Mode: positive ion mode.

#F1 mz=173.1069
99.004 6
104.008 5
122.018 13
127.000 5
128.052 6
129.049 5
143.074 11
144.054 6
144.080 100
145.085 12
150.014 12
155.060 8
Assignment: Tentative composition C11H13N2+. The call may need more than this one scan. Retention time: 2.5 min.

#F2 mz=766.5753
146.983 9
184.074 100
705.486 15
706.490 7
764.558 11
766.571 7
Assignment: Composition C44H81NO7P+; not identified further. A better scan would help confirm this. Retention time: 8.8 min.

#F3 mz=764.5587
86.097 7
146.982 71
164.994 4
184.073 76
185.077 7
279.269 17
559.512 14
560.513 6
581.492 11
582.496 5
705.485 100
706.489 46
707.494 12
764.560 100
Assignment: Tentative composition C42H80NNaO7P+. Retention time: 8.9 min.
Annotated peaks: 764.560: C42H80NNaO7P+ precursor; 705.485: C39H71NaO7P+ (C3H9N lost); 279.269: C19H35O+; 146.982: C2H5NaO4P+; 86.097: C5H12N+

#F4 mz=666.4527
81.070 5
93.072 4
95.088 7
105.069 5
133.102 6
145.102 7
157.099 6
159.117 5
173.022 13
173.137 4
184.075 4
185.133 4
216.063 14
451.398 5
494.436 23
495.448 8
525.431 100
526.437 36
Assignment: A weak lead: LPE 32:6, C37H64NO7P, [M+H]+. Retention time: 9.2 min.
Annotated peaks: 525.431: C35H57O3+; 216.063: C5H15NO6P+; 185.133: C14H17+; 159.117: C12H15+; 145.102: C11H13+; 133.102: C10H13+; 105.069: C8H9+; 81.070: C6H9+

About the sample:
Source given for the study: food metagenome
Acquired on: maXis
Extract: ethanol
Material: food and beverage
Method: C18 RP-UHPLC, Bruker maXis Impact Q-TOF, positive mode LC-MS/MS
Dataset: Global Foodomics dataset 3500
